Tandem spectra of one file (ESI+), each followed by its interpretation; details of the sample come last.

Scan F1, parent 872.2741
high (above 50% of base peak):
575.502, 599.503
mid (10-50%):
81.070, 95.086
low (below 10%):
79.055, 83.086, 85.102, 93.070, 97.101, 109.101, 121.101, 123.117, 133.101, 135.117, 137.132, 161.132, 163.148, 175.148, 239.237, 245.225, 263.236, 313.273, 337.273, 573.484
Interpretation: Fragments with one fitting formula: 123.117 C9H15+, 109.101 C8H13+, 95.086 C7H11+, 83.086 C6H11+, 81.070 C6H9+. The spectrum may be mixed. Observed at 975 s. CE 25.

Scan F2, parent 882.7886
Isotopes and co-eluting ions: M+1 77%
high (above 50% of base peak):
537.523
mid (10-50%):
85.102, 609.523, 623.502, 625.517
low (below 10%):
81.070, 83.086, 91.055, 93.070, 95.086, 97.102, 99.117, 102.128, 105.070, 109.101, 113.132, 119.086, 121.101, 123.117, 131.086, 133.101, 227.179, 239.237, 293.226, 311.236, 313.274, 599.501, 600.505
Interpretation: C57H104NO5+; most likely C57H100O5 as [M+NH4]+. No structure assigned. A better scan would help confirm this. Observed at 1008 s. CE 25.
Annotated peaks: 81.070: C6H9+; 83.086: C6H11+; 85.102: C6H13+; 91.055: C7H7+; 95.086: C7H11+; 97.102: C7H13+; 99.117: C7H15+; 109.101: C8H13+; 227.179: C17H23+; 239.237: C16H31O+; 293.226: C22H29+; 313.274: C19H37O3+; 537.523: C35H69O3+; 609.523: C41H69O3+; 625.517: C41H69O4+

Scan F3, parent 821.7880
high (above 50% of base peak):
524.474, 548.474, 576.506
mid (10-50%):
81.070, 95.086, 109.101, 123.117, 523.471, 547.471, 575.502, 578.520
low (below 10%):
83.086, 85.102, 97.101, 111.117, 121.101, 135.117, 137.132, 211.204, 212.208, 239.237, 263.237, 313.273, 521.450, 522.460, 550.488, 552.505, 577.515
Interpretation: Fragments with one fitting formula: 137.132 C10H17+, 123.117 C9H15+, 121.101 C9H13+, 111.117 C8H15+, 109.101 C8H13+, 97.101 C7H13+, 95.086 C7H11+, 85.102 C6H13+, 83.086 C6H11+, 81.070 C6H9+. The spectrum may be mixed. Observed at 974 s. CE 25.

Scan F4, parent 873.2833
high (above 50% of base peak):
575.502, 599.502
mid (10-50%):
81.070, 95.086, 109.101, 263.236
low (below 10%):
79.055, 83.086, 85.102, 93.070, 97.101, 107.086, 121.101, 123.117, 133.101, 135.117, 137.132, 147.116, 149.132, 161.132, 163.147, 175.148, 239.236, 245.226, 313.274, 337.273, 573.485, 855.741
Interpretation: Fragments with one fitting formula: 123.117 C9H15+, 109.101 C8H13+, 95.086 C7H11+, 83.086 C6H11+, 81.070 C6H9+. The spectrum may be mixed. Observed at 976 s. CE 25.

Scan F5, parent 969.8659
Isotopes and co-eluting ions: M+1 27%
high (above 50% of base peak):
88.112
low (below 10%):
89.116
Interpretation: Best ion formula, uncertain: C62H114NO6+. What was isolated is the M+1 isotope of that ion. Observed at 981 s. CE 25.

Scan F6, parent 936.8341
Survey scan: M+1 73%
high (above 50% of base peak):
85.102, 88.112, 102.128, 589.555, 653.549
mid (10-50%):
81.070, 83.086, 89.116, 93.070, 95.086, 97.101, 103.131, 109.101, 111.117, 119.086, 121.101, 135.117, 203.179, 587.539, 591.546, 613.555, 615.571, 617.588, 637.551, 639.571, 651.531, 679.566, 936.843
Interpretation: The ion is C61H110NO5+. Likely class: Glycerolipids. A better scan would help confirm this. Observed at 1022 s. CE 25.
Annotated peaks: 81.070: C6H9+; 83.086: C6H11+; 85.102: C6H13+; 93.070: C7H9+; 95.086: C7H11+; 97.101: C7H13+; 109.101: C8H13+; 111.117: C8H15+; 119.086: C9H11+; 121.101: C9H13+; 135.117: C10H15+; 203.179: C15H23+; 587.539: C39H71O3+; 589.555: C39H73O3+; 613.555: C41H73O3+; 615.571: C41H75O3+; 617.588: C41H77O3+; 639.571: C43H75O3+; 653.549: C43H73O4+; 679.566: C45H75O4+; 936.843: C61H110NO5+ (precursor)

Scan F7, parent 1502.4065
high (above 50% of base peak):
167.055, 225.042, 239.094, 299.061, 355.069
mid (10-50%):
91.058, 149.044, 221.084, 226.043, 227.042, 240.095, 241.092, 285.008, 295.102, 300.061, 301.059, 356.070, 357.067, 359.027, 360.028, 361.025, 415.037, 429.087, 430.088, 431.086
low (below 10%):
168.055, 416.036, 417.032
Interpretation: Likely siloxane background ion. Observed at 994 s. CE 25.

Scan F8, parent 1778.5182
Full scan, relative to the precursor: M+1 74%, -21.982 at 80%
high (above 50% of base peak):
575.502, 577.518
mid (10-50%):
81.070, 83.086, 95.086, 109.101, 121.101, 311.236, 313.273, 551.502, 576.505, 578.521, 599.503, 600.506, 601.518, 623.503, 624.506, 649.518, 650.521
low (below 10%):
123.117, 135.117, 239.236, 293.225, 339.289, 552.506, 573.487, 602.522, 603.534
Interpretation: Best ion formula, uncertain: C118H201O10+. Another ion of the same compound would help confirm this. Much of the strong signal is not assigned to this ion. Observed at 980 s. CE 25.

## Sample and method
Organism: Mus musculus
Acquired on: Thermo Q Exactive Plus Orbitrap
Genotype: wild type
Time: 3 h NAC
Method: positive mode, reversed phase C18
Material: liver
Treatment: 24 h fasting then N-acetylcysteine
Title: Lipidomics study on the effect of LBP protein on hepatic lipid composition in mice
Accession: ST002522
